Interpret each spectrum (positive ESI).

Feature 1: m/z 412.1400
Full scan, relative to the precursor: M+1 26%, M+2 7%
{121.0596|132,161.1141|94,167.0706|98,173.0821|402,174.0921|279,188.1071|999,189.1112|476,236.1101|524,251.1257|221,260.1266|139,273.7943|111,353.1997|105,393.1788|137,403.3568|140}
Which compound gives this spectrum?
Losses from the precursor: C6H8O6 to 236.1101. No confident formula. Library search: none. tR 349 s. CE 15.

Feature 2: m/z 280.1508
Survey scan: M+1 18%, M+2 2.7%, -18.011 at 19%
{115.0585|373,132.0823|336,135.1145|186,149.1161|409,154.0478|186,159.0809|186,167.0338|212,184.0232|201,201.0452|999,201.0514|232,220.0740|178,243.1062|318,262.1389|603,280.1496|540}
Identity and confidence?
Losses from the precursor: H2O to 262.1389. Low-mass fragments fit 149.1161 C7H17O3+. No confident formula. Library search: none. tR 344 s. CE 15.

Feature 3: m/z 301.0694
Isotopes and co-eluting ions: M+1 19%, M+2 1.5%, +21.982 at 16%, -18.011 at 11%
{84.0204|154,95.0504|159 C6H7O+,123.0084|130,123.0441|143 C7H7O2+,140.0096|140,141.0694|351 C11H9+,152.0637|134,168.0041|463,169.0066|130,177.0194|184 C9H5O4+,181.0140|359 C8H5O5+,197.0612|261 C13H9O2+,225.0561|999 C14H9O3+ (loss of C2H4O3),227.0708|696 C14H11O3+ (loss of C2H2O3)}
What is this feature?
Tentative composition C16H13O6+. Confidence 0.85. tR 348 s. CE 15.

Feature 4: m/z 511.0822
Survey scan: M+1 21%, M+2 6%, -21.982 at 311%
{89.0386|39,117.0337|336 C8H5O+,134.0359|45,144.0804|43,145.0287|999 C9H5O2+,146.0310|87,149.0626|57,177.0544|984 C10H9O3+,178.0574|79,295.0599|68,317.0392|128,317.0528|47 C12H13O10+,335.0509|886 C17H12NaO6+,336.0527|215}
Which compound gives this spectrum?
Tentative composition C23H20NaO12+. Another ion of the same compound would help confirm this. Confidence 0.72. tR 332 s. CE 15.

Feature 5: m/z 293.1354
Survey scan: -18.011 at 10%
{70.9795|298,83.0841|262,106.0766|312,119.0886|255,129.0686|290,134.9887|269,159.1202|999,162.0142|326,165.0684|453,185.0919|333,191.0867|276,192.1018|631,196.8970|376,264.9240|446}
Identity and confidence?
Low-mass fragments fit 83.0841 C6H11+. Candidate ion formulas, none certain: C12H25N2O2S2+ (score 0.11, explains 62%). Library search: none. tR 294 s. CE 15.

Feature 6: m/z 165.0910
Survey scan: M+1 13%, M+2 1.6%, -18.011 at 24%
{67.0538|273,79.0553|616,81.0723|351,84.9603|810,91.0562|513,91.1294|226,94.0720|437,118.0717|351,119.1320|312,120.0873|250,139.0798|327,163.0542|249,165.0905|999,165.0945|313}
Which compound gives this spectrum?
The ion is C10H13O2+. Some main peaks are unassigned, so the spectrum may be mixed. tR 283 s. CE 15.

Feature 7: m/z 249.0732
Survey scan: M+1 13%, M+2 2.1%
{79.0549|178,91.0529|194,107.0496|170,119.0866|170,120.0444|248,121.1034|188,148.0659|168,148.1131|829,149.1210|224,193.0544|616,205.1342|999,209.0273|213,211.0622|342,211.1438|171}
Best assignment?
Low-mass fragments fit 119.0866 C9H11+, 79.0549 C6H7+. No confident formula. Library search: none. tR 244 s. CE 15.

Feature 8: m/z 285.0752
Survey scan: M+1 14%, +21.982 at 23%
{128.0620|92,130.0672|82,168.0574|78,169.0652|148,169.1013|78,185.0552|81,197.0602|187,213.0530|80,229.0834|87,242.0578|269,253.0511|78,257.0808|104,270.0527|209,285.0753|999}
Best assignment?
The ion is C16H13O5+. tR 312 s. CE 15.

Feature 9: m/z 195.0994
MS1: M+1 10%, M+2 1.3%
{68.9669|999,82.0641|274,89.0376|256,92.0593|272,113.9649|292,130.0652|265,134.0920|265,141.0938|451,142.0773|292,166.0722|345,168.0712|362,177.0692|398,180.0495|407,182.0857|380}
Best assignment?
No confident formula. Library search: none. tR 249 s. CE 15.

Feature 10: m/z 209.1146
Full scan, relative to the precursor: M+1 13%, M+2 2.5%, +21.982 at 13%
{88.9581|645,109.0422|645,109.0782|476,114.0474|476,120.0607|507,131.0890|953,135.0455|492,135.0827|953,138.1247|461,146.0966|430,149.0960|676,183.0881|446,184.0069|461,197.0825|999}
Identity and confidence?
Tentative composition C10H18NaO3+. This spectrum alone may not be enough to confirm it. Some main peaks are unassigned, so the spectrum may be mixed. tR 346 s. CE 15.

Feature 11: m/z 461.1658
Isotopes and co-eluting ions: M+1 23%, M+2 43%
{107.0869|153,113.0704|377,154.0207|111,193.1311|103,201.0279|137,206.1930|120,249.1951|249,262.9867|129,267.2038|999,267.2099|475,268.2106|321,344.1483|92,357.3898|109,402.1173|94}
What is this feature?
Low-mass fragments fit 107.0869 C8H11+. No confident formula. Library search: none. tR 329 s. CE 15.

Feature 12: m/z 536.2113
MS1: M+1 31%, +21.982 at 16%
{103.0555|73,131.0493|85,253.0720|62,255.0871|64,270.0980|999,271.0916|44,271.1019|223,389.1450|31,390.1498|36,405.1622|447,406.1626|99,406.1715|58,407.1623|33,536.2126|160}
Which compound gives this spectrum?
Candidate ion formulas, none certain: C26H34NO11+ (score 0.22, explains 92%). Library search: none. tR 340 s. CE 15.

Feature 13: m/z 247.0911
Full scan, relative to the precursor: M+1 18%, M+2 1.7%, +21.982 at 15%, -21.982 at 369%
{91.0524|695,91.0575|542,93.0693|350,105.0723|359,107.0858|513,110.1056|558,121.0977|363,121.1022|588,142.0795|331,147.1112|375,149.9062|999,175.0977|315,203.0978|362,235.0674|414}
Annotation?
Low-mass fragments fit 121.1022 C9H13+, 107.0858 C8H11+. No confident formula. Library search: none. tR 341 s. CE 15.

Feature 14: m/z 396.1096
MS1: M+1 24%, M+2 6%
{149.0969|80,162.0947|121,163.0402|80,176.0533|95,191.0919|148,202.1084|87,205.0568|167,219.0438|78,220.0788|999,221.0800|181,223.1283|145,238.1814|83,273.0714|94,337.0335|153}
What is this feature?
Losses from the precursor: C3H9N to 337.0335, C6H8O6 to 220.0788. No confident formula. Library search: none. tR 278 s. CE 15.

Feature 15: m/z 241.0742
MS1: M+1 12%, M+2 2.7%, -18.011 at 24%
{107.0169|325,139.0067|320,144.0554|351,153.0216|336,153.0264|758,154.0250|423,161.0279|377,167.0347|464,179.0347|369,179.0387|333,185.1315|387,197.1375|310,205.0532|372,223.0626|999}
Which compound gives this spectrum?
Losses from the precursor: H2O to 223.0626, 2 H2O to 205.0532. No confident formula. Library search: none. tR 324 s. CE 15.

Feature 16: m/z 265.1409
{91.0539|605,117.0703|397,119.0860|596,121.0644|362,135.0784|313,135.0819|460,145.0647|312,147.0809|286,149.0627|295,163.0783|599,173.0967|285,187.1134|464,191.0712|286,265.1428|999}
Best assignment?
No confident formula. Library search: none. tR 271 s. CE 15.

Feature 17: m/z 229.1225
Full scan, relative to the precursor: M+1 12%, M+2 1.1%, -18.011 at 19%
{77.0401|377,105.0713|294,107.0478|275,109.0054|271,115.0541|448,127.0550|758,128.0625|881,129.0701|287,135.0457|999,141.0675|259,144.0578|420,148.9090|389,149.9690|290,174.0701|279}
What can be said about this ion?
Tentative composition C15H17O2+. Some main peaks are unassigned, so the spectrum may be mixed. tR 299 s. CE 15.

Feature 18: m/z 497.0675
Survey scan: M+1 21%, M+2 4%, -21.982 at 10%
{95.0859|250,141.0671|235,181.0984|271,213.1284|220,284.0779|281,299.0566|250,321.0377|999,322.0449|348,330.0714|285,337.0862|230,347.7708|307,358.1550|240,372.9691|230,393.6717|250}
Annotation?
Losses from the precursor: C6H8O6 to 321.0377. Low-mass fragments fit 95.0859 C7H11+. No confident formula. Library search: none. tR 266 s. CE 15.

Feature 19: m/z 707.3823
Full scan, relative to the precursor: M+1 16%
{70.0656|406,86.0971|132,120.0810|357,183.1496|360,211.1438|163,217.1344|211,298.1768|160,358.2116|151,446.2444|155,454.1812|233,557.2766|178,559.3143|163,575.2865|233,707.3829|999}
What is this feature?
Low-mass fragments fit 120.0810 C8H10N+, 86.0971 C5H12N+, 70.0656 C4H8N+. Often a marker: 120.0810 (phenylalanine immonium), 86.0971 (leucine or isoleucine immonium), 70.0656 (proline immonium); isomers are possible. No confident formula. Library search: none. tR 332 s. CE 15.

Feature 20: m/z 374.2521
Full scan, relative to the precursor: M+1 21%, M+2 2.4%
{67.0542|60 C5H7+,77.0387|59 C6H5+,79.0550|64 C6H7+,85.0281|141 C4H5O2+,91.0542|59 C7H7+,93.0704|94 C7H9+,95.0856|91 C7H11+,107.0864|58 C8H11+,109.1027|134 C8H13+,135.1171|428 C10H15+,144.1040|109,153.1269|98 C10H17O+,224.0717|65,374.2539|999 C19H36NO6+ precursor}
What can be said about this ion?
C19H36NO6+; most likely C19H35NO6 as [M+H]+. No structure assigned. Class: Fatty Acyls. A better scan would help confirm this. Confidence 0.88. tR 336 s. CE 15.

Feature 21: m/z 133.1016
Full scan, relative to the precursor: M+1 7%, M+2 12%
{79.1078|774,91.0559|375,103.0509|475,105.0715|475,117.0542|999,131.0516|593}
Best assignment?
The ion is C10H13+. May be an in-source fragment. Some main peaks are unassigned, so the spectrum may be mixed. tR 250 s. CE 15.

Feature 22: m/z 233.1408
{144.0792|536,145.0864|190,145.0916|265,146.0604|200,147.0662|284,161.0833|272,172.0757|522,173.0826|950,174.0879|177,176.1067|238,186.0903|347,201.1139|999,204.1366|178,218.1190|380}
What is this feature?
Losses from the precursor: CH4O to 201.1139. No confident formula. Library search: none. tR 315 s. CE 15.

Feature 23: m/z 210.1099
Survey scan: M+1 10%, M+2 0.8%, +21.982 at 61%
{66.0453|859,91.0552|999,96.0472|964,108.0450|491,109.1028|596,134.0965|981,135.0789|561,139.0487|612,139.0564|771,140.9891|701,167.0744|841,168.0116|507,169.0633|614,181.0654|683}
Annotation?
Losses from the precursor: C2H5NO2 to 135.0789. Low-mass fragments fit 109.1028 C8H13+. No confident formula. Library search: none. tR 261 s. CE 15.

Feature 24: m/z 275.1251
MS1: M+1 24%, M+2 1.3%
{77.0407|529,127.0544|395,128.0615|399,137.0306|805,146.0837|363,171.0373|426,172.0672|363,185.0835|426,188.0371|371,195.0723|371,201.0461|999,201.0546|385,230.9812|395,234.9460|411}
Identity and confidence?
Losses from the precursor: C5H7NO3 to 146.0837. No confident formula. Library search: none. tR 242 s. CE 15.

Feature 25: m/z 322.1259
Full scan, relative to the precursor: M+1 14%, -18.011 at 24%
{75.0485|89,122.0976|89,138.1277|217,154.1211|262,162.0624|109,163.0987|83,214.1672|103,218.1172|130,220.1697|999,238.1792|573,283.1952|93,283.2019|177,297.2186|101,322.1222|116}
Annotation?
Low-mass fragments fit 138.1277 C9H16N+, 122.0976 C8H12N+. No confident formula. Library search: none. tR 303 s. CE 15.

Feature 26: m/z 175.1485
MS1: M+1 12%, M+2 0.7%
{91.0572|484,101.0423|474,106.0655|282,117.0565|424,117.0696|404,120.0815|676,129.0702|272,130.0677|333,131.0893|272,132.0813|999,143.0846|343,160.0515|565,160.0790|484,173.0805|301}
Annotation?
No confident formula. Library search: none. tR 249 s. CE 15.

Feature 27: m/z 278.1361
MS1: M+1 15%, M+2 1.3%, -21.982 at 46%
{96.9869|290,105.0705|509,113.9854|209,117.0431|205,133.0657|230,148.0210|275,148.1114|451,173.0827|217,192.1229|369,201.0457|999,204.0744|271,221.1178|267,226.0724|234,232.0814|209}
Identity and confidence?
Low-mass fragments fit 105.0705 C8H9+. No confident formula. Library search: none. tR 253 s. CE 15.

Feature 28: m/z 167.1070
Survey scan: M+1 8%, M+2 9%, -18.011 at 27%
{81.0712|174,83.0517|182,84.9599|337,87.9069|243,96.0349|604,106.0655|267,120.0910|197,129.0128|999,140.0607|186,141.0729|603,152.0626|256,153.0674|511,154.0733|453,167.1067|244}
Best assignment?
Low-mass fragments fit 106.0655 C7H8N+, 81.0712 C6H9+. No confident formula. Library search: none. tR 295 s. CE 15.

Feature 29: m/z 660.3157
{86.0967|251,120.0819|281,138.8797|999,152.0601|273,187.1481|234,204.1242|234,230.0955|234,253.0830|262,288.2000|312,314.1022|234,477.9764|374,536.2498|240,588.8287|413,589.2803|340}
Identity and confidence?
Low-mass fragments fit 120.0819 C8H10N+, 86.0967 C5H12N+. Often a marker: 120.0819 (phenylalanine immonium), 86.0967 (leucine or isoleucine immonium); isomers are possible. No confident formula. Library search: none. The spectrum may be mixed. tR 316 s. CE 15.

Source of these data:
Mass spectrometer: Waters SYNAPT G2-S
